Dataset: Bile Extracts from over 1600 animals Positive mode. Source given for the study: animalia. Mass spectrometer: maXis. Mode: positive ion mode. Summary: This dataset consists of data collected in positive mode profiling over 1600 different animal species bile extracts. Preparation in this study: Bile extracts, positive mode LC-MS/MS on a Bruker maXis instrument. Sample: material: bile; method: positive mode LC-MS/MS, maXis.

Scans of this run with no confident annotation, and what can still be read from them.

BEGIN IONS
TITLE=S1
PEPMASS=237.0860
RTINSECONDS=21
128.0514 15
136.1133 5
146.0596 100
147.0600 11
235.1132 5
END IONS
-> Likely formula C11H12N2O4 ([M+H]+, ion C11H13N2O4+). This scan alone may not settle the call.
Structure candidates for C11H12N2O4 [M+H]+, most likely first: 3-(3-hydroxy-2-oxo-2,3-dihydro-1H-indol-3-yl)-alanine, NC(CC1(O)C(=O)Nc2ccccc21)C(=O)O, p=0.28; O=C(O)C1CC2c3ccccc3N(O)C2(O)N1, p=0.10; 2-amino-3-(3,4-dihydroxyindol-3-yl)propanoic acid, NC(CC1(O)C=Nc2cccc(O)c21)C(=O)O, p=0.04; none of these, p=0.58
Annotated peaks: 146.0596 C9H8NO+ (C2H5NO3 lost)

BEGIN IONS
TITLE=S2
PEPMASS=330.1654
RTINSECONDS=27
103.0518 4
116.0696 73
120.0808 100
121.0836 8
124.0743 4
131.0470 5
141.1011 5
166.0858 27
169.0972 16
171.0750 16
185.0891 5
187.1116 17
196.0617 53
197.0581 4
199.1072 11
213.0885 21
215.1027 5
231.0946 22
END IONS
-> Fragments with one fitting formula: 120.0808 C8H10N+, 116.0696 C5H10NO2+. No formula scored well. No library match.

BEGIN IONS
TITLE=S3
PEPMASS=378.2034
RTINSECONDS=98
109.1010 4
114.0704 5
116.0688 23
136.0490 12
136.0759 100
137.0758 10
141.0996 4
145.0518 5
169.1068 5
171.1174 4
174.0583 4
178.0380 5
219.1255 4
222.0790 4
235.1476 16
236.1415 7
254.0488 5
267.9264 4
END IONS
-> Likely Tyr-Val-Pro, CC(C)C(NC(=O)C(N)Cc1ccc(O)cc1)C(=O)N1CCCC1C(=O)O or a close isomer (C19H27N3O5, [M+H]+). Likely class: Carboxylic acids and derivatives.
Structure candidates for C19H27N3O5 [M+H]+, most likely first: Tyr-Val-Pro, CC(C)C(NC(=O)C(N)Cc1ccc(O)cc1)C(=O)N1CCCC1C(=O)O, p=0.76; none of these, p=0.24
Annotated peaks: 109.1010 C8H13+; 116.0688 C5H10NO2+; 136.0490 C6H6N3O+; 136.0759 C8H10NO+; 171.1174 C13H15+; 235.1476 C18H19+; 236.1415 C17H18N+

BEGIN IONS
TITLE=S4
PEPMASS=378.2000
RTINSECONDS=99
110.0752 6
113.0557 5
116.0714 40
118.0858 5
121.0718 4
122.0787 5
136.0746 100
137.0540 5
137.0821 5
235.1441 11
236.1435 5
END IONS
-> Likely Tyr-Val-Pro, CC(C)C(NC(=O)C(N)Cc1ccc(O)cc1)C(=O)N1CCCC1C(=O)O or a close isomer (C19H27N3O5, [M+H]+). Likely class: Carboxylic acids and derivatives.
Structure candidates for C19H27N3O5 [M+H]+, most likely first: Tyr-Val-Pro, CC(C)C(NC(=O)C(N)Cc1ccc(O)cc1)C(=O)N1CCCC1C(=O)O, p=0.76; none of these, p=0.24
Annotated peaks: 116.0714 C5H10NO2+; 118.0858 C5H12NO2+; 136.0746 C8H10NO+; 137.0540 C3H9N2O4+; 137.0821 C5H13O4+; 235.1441 C13H19N2O2+; 236.1435 C17H18N+

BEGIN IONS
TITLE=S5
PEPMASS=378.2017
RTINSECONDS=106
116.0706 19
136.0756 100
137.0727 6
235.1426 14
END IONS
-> Likely Tyr-Val-Pro, CC(C)C(NC(=O)C(N)Cc1ccc(O)cc1)C(=O)N1CCCC1C(=O)O or a close isomer (C19H27N3O5, [M+H]+).
Structure candidates for C19H27N3O5 [M+H]+, most likely first: Tyr-Val-Pro, CC(C)C(NC(=O)C(N)Cc1ccc(O)cc1)C(=O)N1CCCC1C(=O)O, p=0.76; none of these, p=0.24
Annotated peaks: 116.0706 C5H10NO2+; 136.0756 C8H10NO+; 235.1426 C13H19N2O2+

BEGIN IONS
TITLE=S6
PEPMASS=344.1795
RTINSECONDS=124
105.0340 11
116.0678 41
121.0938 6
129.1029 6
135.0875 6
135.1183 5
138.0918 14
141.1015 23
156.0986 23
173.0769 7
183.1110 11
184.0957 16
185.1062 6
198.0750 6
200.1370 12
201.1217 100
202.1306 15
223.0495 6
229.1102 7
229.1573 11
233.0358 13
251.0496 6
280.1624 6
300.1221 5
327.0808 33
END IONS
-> Tentative composition C15H26N3O6+. This scan alone may not settle the call.
Structure candidates for C15H25N3O6 [M+H]+, most likely first: Asp-Ile-Pro, CCC(C)C(NC(=O)C(N)CC(=O)O)C(=O)N1CCCC1C(=O)O, p=0.18; Asp-Leu-Pro, CC(C)CC(NC(=O)C(N)CC(=O)O)C(=O)N1CCCC1C(=O)O, p=0.03; none of these, p=0.79
Annotated peaks: 105.0340 C7H5O+; 129.1029 C6H13N2O+; 138.0918 C8H12NO+; 141.1015 C7H13N2O+; 183.1110 C9H15N2O2+; 184.0957 C9H14NO3+; 185.1062 C12H13N2+; 198.0750 C9H12NO4+; 200.1370 C9H18N3O2+; 201.1217 C9H17N2O3+

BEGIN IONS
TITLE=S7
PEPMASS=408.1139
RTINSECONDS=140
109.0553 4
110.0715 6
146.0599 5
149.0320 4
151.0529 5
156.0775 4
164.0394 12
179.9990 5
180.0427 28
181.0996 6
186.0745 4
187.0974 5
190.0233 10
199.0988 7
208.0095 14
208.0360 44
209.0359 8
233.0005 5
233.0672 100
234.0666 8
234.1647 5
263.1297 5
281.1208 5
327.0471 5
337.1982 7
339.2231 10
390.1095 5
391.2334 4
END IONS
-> No formula scored well. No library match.

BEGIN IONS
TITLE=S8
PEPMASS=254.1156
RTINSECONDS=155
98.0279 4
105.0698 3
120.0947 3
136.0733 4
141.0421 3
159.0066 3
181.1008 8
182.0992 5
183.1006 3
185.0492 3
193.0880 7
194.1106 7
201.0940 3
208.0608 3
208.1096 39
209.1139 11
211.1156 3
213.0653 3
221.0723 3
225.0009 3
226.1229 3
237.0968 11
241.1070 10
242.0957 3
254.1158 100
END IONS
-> Likely formula C16H15NO2 ([M+H]+, ion C16H16NO2+). This scan alone may not settle the call.
Annotated peaks: 105.0698 C8H9+; 181.1008 C14H13+ (C2H3NO2 lost); 208.1096 C15H14N+ (CH2O2 lost); 226.1229 C15H16NO+ (CO lost); 254.1158 precursor

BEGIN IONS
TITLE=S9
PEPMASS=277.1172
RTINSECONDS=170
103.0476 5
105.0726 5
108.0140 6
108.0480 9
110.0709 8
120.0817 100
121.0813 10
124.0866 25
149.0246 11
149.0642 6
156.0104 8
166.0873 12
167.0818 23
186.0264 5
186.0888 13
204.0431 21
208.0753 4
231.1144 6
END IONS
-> Likely formula C14H16N2O4 ([M+H]+, ion C14H17N2O4+). This scan alone may not settle the call.
Annotated peaks: 120.0817 C8H10N+; 149.0246 C8H5O3+; 166.0873 C9H12NO2+; 167.0818 C8H11N2O2+; 231.1144 C13H15N2O2+ (CH2O2 lost)

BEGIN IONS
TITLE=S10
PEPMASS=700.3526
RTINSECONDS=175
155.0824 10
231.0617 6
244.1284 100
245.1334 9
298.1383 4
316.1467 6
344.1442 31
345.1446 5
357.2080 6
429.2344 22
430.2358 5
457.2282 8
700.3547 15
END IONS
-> No formula scored well. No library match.

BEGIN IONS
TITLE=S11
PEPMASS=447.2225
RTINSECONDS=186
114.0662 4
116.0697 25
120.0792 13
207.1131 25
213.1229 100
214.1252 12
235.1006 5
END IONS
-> Tentative composition C22H31N4O6+.
Annotated peaks: 114.0662 C4H8N3O+; 116.0697 C5H10NO2+; 120.0792 C8H10N+; 207.1131 C11H15N2O2+; 213.1229 C10H17N2O3+; 235.1006 C7H15N4O5+

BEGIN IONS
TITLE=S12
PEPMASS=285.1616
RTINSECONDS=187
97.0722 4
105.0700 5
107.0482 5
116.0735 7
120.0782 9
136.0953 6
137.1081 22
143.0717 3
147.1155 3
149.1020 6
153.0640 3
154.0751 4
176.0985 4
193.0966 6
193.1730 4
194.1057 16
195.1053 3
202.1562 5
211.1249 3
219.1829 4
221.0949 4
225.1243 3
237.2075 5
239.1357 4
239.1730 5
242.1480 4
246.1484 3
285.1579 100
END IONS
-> Likely formula C17H20N2O2 ([M+H]+, ion C17H21N2O2+). This scan alone may not settle the call.
Structure candidates for C17H20N2O2 [M+H]+, most likely first: tropicamide, CCN(Cc1ccncc1)C(=O)C(CO)c1ccccc1, p=0.42; none of these, p=0.58
Annotated peaks: 105.0700 C8H9+; 107.0482 C7H7O+; 137.1081 C8H13N2+; 147.1155 C11H15+; 153.0640 C7H9N2O2+; 193.0966 C10H13N2O2+ (C7H8 lost); 202.1562 C14H20N+ (C3HNO2 lost); 221.0949 C16H13O+ (CH8N2O lost); 225.1243 C16H17O+ (CH4N2O lost); 246.1484 C15H20NO2+ (C2HN lost); 285.1579 precursor

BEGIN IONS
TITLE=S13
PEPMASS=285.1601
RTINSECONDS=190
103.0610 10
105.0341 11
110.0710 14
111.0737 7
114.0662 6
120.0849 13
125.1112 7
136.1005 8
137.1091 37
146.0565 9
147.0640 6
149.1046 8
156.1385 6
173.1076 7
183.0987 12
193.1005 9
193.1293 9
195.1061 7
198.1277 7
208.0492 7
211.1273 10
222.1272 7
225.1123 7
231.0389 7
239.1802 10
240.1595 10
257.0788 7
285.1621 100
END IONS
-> Tentative composition C17H21N2O2+. This scan alone may not settle the call.

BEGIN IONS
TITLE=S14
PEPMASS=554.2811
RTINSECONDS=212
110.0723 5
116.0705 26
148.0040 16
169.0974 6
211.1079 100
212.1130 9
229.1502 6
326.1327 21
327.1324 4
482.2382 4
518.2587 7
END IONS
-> Likely formula C26H45NO8S ([M+Na]+, ion C26H45NNaO8S+). Likely class: Steroids and steroid derivatives. This scan alone may not settle the call.
Structure candidates for C26H45NO8S [M+Na]+, most likely first: CC(CC(O)C(=O)NCCS(=O)(=O)O)C1CCC2C3C(O)CC4CC(O)CCC4(C)C3CC(O)C12C, p=0.32; CC(CC(O)C(=O)NCCS(=O)(=O)O)C1CC(O)C2C3C(O)CC4CC(O)CCC4(C)C3CCC12C, p=0.04; none of these, p=0.64
Annotated peaks: 116.0705 C5H10NO2+; 211.1079 C13H16NaO+

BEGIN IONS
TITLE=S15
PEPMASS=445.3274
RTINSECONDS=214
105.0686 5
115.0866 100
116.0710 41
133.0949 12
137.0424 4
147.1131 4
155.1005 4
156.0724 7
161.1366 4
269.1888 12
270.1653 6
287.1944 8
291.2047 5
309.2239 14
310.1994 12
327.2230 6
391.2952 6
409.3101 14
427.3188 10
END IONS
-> Mass differences fit H2O to 427.3188. Fragments with one fitting formula: 133.0949 C5H13N2O2+, 116.0710 C5H10NO2+, 115.0866 C5H11N2O+. No formula scored well. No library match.

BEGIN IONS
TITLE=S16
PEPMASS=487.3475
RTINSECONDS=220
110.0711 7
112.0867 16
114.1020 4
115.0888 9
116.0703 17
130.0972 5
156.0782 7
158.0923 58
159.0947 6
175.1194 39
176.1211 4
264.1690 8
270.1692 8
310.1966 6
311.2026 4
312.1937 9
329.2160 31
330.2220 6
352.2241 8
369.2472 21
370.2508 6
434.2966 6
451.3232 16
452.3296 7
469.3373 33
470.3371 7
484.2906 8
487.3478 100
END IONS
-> Likely formula C24H46N4O6 ([M+H]+, ion C24H47N4O6+).
Annotated peaks: 110.0711 C5H8N3+; 112.0867 C5H10N3+; 114.1020 C5H12N3+; 116.0703 C5H10NO2+; 130.0972 C5H12N3O+; 158.0923 C6H12N3O2+; 175.1194 C6H15N4O2+; 264.1690 C14H22N3O2+; 270.1692 C14H24NO4+; 311.2026 C21H27O2+; 312.1937 C15H26N3O4+; 329.2160 C15H29N4O4+; 369.2472 C18H33N4O4+; 434.2966 C24H40N3O4+ (2 H2O + NH3 lost); 451.3232 C24H43N4O4+ (2 H2O lost); 469.3373 C24H45N4O5+ (H2O lost); 487.3478 precursor

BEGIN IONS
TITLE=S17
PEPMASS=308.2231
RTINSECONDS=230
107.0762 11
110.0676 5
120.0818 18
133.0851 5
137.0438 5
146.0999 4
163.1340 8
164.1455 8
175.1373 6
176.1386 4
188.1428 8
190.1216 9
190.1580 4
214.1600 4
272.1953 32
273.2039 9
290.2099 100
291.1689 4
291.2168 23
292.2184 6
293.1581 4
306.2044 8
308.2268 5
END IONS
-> Tentative composition C18H30NO3+.
Annotated peaks: 120.0818 C8H10N+; 163.1340 C8H19O3+; 188.1428 C13H18N+; 190.1216 C12H16NO+; 190.1580 C13H20N+; 214.1600 C15H20N+ (C3H10O3 lost); 290.2099 C18H28NO2+ (H2O lost)

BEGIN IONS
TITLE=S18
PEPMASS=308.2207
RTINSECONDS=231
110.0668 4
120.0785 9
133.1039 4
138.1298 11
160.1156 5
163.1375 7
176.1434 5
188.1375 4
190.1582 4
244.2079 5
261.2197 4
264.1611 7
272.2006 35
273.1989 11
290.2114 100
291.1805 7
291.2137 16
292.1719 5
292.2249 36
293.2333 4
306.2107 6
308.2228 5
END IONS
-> Likely formula C18H29NO3 ([M+H]+, ion C18H30NO3+).
Annotated peaks: 176.1434 C12H18N+; 190.1582 C13H20N+; 244.2079 C17H26N+ (CH2O2 + H2O lost); 264.1611 C15H22NO3+ (C3H8 lost); 272.2006 C18H26NO+ (2 H2O lost); 290.2114 C18H28NO2+ (H2O lost); 308.2228 precursor

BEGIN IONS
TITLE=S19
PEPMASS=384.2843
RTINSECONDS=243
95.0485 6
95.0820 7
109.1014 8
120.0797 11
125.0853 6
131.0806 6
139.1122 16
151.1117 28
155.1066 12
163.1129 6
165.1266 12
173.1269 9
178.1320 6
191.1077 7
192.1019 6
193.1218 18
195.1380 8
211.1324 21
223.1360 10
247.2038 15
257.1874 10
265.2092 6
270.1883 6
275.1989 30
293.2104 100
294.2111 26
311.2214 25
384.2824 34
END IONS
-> Fragments with one fitting formula: 109.1014 C8H13+. Candidate ion formulas, none certain: C20H38N3O4+, score 0.37. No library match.
